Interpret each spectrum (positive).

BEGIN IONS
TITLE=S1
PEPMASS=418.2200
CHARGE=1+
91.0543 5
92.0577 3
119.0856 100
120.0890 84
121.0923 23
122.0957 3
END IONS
Tentative composition C21H33NNaO6+. This ion alone may not settle the call. Some main peaks are unassigned, so the spectrum may be mixed. Retention time: 675 s.

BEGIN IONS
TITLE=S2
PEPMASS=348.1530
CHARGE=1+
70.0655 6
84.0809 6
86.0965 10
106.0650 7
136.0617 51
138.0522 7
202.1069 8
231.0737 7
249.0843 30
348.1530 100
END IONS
Composition C15H23N3NaO5+; not identified further. This ion alone may not settle the call. (p = 0.98). Retention time: 498 s.
Peaks: 70.0655 C4H8N+ | 84.0809 C5H10N+ | 86.0965 C5H12N+ | 106.0650 C7H8N+ | 138.0522 C5H9NNaO2+ | 202.1069 C9H16NO4+ | 231.0737 C10H12N2NaO3+ | 249.0843 C10H14N2NaO4+ (loss of C5H9NO) | 348.1530 C15H23N3NaO5+ (precursor)

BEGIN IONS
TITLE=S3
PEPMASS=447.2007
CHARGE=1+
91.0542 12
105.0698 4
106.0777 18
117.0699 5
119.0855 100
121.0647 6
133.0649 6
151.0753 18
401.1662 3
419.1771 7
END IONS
Likely formula C24H30O8 ([M+H]+, ion C24H31O8+). (p = 0.72). Retention time: 615 s.
Peaks: 91.0542 C7H7+ | 106.0777 C8H10+• | 117.0699 C9H9+ | 119.0855 C9H11+ | 121.0647 C8H9O+ | 133.0649 C9H9O+ | 151.0753 C9H11O2+
Ranked candidates for C24H30O8 [M+H]+: 13% COc1ccc(C2OC3COC(c4ccc(C)c(C)c4)OC3C(C(O)CO)O2)cc1OC | 9% COc1ccc(C2OCC3OC(c4ccc(C)c(C)c4)OC(C(O)CO)C3O2)cc1OC | 78% other

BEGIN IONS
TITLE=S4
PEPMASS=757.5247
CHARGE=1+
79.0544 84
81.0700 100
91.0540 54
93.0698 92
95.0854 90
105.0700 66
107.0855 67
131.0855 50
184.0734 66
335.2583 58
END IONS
Low-mass fragments fit 131.0855 C10H11+, 107.0855 C8H11+, 105.0700 C8H9+, 95.0854 C7H11+, 93.0698 C7H9+, 91.0540 C7H7+, 81.0700 C6H9+, 79.0544 C6H7+. Retention time: 761 s.

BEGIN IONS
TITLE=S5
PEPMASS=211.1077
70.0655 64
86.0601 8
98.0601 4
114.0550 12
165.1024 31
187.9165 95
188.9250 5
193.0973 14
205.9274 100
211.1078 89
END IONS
Composition C10H15N2O3+; not identified further. A better scan would help confirm this. Retention time: 253 s.

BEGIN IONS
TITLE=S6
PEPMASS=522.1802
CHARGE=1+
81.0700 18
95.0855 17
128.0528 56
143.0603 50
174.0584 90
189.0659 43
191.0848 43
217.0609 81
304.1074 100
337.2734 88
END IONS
Likely formula C26H27N5O5S ([M+H]+, ion C26H28N5O5S+). (p = 0.88). Retention time: 657 s.
Peaks: 81.0700 C6H9+ | 95.0855 C7H11+ | 128.0528 C6H10NS+ | 143.0603 C9H7N2+ | 174.0584 C7H12NO2S+ | 189.0659 C10H9N2O2+

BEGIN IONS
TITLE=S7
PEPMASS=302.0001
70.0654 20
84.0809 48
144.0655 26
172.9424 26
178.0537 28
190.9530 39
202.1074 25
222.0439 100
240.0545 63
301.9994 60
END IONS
Precursor loses SO3 to 222.0439. Low-mass fragments fit 84.0809 C5H10N+, 70.0654 C4H8N+. Retention time: 234 s.

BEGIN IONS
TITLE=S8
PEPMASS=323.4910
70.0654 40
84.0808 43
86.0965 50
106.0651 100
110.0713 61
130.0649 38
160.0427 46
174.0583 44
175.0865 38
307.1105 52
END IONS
Low-mass fragments fit 110.0713 C5H8N3+, 106.0651 C7H8N+, 86.0965 C5H12N+, 84.0808 C5H10N+, 70.0654 C4H8N+. Retention time: 448 s.

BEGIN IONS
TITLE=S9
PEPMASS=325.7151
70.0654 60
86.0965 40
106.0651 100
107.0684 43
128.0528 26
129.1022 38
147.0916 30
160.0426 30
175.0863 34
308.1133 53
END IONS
Low-mass fragments fit 106.0651 C7H8N+, 86.0965 C5H12N+, 70.0654 C4H8N+. Retention time: 464 s.

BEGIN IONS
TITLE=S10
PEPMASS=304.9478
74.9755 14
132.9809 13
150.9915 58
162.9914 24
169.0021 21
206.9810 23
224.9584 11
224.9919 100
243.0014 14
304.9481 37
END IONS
Precursor loses SO3 to 224.9919. Retention time: 309 s.

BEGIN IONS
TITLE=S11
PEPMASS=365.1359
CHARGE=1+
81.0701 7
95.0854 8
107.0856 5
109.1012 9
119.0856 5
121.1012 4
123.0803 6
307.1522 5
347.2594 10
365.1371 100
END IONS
Tentative composition C20H22NaO5+. (p = 0.53). Retention time: 747 s.
Peaks: 81.0701 C6H9+ | 95.0854 C7H11+ | 107.0856 C8H11+ | 109.1012 C8H13+ | 119.0856 C9H11+ | 121.1012 C9H13+ | 123.0803 C8H11O+ | 365.1371 C20H22NaO5+ (precursor)

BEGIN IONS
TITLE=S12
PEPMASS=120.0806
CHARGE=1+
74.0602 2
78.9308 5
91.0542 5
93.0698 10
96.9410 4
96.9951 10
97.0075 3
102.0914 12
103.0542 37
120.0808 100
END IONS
Composition C8H10N+; not identified further. A better scan would help confirm this. (p = 0.98). Retention time: 558 s.
Peaks: 91.0542 C7H7+ (loss of CH3N) | 93.0698 C7H9+ (loss of HCN) | 103.0542 C8H7+ (loss of NH3) | 120.0808 C8H10N+ (precursor)

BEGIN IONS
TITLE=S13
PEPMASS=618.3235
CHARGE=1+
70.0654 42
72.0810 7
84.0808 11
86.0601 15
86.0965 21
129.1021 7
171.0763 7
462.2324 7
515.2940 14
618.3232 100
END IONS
Likely formula C27H45N7O8 ([M+Na]+, ion C27H45N7NaO8+). Likely class: Polypeptides. This ion alone may not settle the call. (p = 0.85). Retention time: 474 s.
Peaks: 70.0654 C4H8N+ | 72.0810 C4H10N+ | 84.0808 C5H10N+ | 86.0601 C4H8NO+ | 86.0965 C5H12N+ | 129.1021 C6H13N2O+ | 171.0763 C7H11N2O3+ | 515.2940 C24H40N6NaO5+ | 618.3232 C27H45N7NaO8+ (precursor)

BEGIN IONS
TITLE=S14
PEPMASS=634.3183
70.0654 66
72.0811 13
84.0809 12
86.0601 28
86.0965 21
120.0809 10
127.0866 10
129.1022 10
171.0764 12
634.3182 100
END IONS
Tentative formulas, best first: C28H48N3O13+ 0.08. Low-mass fragments fit 171.0764 C7H11N2O3+, 129.1022 C6H13N2O+, 127.0866 C6H11N2O+, 120.0809 C8H10N+, 86.0965 C5H12N+, 86.0601 C4H8NO+, 84.0809 C5H10N+, 72.0811 C4H10N+, 70.0654 C4H8N+. Retention time: 470 s.

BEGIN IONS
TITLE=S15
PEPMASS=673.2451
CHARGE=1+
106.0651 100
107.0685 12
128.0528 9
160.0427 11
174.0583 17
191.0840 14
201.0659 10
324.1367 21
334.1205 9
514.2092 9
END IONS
[M+H]+ of C31H40N6O7S2; a weak lead is CC1(C)SC(CNC(=O)C(NC(=O)C(NC(=O)C(N)c2ccccc2)C2NC(C(=O)O)C(C)(C)S2)c2ccccc2)NC1C(=O)O or something close to it. (p = 0.52). Retention time: 541 s.
Peaks: 106.0651 C7H8N+ | 128.0528 C6H10NS+ | 160.0427 C6H10NO2S+ | 174.0583 C7H12NO2S+ | 191.0840 C7H15N2O2S+
Ranked candidates for C31H40N6O7S2 [M+H]+: 41% CC1(C)SC(CNC(=O)C(NC(=O)C(NC(=O)C(N)c2ccccc2)C2NC(C(=O)O)C(C)(C)S2)c2ccccc2)NC1C(=O)O | 59% other

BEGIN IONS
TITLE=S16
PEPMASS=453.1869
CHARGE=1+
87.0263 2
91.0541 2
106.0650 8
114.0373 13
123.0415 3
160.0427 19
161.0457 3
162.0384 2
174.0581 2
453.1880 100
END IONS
Low-mass fragments fit 106.0650 C7H8N+, 91.0541 C7H7+. Retention time: 600 s.

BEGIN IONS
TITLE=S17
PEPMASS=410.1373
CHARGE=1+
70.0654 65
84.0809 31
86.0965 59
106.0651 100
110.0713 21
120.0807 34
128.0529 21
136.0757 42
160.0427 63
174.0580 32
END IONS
Likely formula C18H23N3O6S ([M+H]+, ion C18H24N3O6S+). A better scan would help confirm this. (p = 0.91). Retention time: 475 s.
Peaks: 70.0654 C4H8N+ | 84.0809 C5H10N+ | 86.0965 C5H12N+ | 106.0651 C7H8N+ | 110.0713 C5H8N3+ | 120.0807 C8H10N+ | 128.0529 C6H10NS+ | 136.0757 C8H10NO+ | 160.0427 C6H10NO2S+ | 174.0580 C7H12NO2S+
Ranked candidates for C18H23N3O6S [M+H]+: 7% CC(=O)N1C(C(NC(=O)C(N)c2ccccc2)C(=O)O)SC(C)(C)C1C(=O)O (in silico) | 3% CC(=O)NC(C(=O)NC(C(=O)O)C1NC(C(=O)O)C(C)(C)S1)c1ccccc1 (in silico) | 90% other

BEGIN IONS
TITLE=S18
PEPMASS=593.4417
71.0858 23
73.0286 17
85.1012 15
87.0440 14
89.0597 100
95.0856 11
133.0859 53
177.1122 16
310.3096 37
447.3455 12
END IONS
Low-mass fragments fit 133.0859 C6H13O3+, 95.0856 C7H11+, 89.0597 C4H9O2+, 87.0440 C4H7O2+, 85.1012 C6H13+, 73.0286 C3H5O2+, 71.0858 C5H11+. Retention time: 810 s.

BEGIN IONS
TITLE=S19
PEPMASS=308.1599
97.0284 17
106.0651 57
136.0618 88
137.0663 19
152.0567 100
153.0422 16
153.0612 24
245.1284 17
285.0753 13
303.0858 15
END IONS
Low-mass fragments fit 136.0618 C5H6N5+, 106.0651 C7H8N+, 97.0284 C5H5O2+. Retention time: 487 s.

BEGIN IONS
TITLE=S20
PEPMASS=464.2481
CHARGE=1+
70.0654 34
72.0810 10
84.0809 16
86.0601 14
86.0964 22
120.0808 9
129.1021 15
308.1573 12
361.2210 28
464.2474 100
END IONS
Tentative composition C21H38NO10+. A better scan would help confirm this. (p = 0.79). Retention time: 465 s.
Peaks: 70.0654 C4H8N+ | 72.0810 C4H10N+ | 84.0809 C5H10N+ | 86.0601 C4H8NO+ | 86.0964 C5H12N+ | 120.0808 C8H10N+ | 361.2210 C18H33O7+ | 464.2474 C21H38NO10+ (precursor)

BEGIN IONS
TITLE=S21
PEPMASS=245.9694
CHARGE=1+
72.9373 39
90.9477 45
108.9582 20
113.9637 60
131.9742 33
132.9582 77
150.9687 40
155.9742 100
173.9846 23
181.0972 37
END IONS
Reads as inorganic or metal-containing ion. (p = 0.80). Retention time: 307 s.

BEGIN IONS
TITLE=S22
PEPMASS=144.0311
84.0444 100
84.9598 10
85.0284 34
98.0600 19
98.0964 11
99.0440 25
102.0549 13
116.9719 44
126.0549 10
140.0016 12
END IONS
Low-mass fragments fit 85.0284 C4H5O2+, 84.0444 C4H6NO+. Retention time: 185 s.

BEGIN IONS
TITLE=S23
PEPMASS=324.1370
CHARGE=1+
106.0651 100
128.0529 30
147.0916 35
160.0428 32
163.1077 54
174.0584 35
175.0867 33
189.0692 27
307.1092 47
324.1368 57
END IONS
[M+H]+ of C15H21N3O3S; a weak lead is CC1(C)SC(CNC(=O)C(N)c2ccccc2)NC1C(=O)O or something close to it. (p = 0.52). Retention time: 514 s.
Peaks: 106.0651 C7H8N+ | 128.0529 C6H10NS+ | 147.0916 C9H11N2+ | 160.0428 C6H10NO2S+ | 163.1077 C6H15N2O3+ | 174.0584 C7H12NO2S+ | 175.0867 C10H11N2O+ | 189.0692 C7H13N2O2S+ | 324.1368 C15H22N3O3S+ (precursor)
Ranked candidates for C15H21N3O3S [M+H]+: 39% CC1(C)SC(CNC(=O)C(N)c2ccccc2)NC1C(=O)O | 61% other

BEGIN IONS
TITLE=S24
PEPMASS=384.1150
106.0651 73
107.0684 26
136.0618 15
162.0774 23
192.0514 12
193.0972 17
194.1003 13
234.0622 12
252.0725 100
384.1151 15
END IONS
[M+H]+ of C14H17N5O8, probably S-N6-succinyladenosine, O=C(O)CC(Nc1ncnc2c1ncn2C1OC(CO)C(O)C1O)C(=O)O. (p = 0.87). Retention time: 494 s.
Peaks: 106.0651 C7H8N+ | 136.0618 C5H6N5+ protonated adenine | 162.0774 C7H8N5+ | 192.0514 C7H6N5O2+ | 193.0972 C10H13N2O2+ | 234.0622 C9H8N5O3+ | 252.0725 C9H10N5O4+ | 384.1151 C14H18N5O8+ (precursor)
Ranked candidates for C14H17N5O8 [M+H]+: 87% S-N6-succinyladenosine, O=C(O)CC(Nc1ncnc2c1ncn2C1OC(CO)C(O)C1O)C(=O)O | 13% other

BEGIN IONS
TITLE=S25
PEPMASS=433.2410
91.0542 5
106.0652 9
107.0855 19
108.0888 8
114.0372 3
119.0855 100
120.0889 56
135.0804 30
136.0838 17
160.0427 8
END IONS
Low-mass fragments fit 135.0804 C9H11O+, 119.0855 C9H11+, 107.0855 C8H11+, 106.0652 C7H8N+. Retention time: 673 s.

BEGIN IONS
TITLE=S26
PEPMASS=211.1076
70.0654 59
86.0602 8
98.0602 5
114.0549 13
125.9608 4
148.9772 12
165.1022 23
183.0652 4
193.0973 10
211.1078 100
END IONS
Likely formula C10H14N2O3 ([M+H]+, ion C10H15N2O3+). Likely class: Carboxylic acids and derivatives. (p = 0.84). Retention time: 214 s.
Peaks: 70.0654 C4H8N+ | 86.0602 C4H8NO+ | 98.0602 C5H8NO+ | 114.0549 C5H8NO2+ (loss of C5H7NO) | 165.1022 C9H13N2O+ (loss of CH2O2) | 193.0973 C10H13N2O2+ (loss of H2O) | 211.1078 C10H15N2O3+ (precursor)
Ranked candidates for C10H14N2O3 [M+H]+: 53% Cyclic-Pro-hyp, O=C1C2CC(O)CN2C(=O)C2CCCN12 | 6% C=CCC1C(=O)N2CCCC2C(=O)N1O | 41% other

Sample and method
Species: Penicillium
Instrument: Q Exactive
Study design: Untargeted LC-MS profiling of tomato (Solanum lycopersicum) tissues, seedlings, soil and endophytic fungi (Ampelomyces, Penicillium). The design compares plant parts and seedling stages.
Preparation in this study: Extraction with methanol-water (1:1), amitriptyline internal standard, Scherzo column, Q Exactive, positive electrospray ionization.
Sample: material: fungal Filtrate; method: Scherzo column, positive ESI, Q Exactive; extract: methanol-water (1:1)
Study: Tomato Endophyte Positive Mode
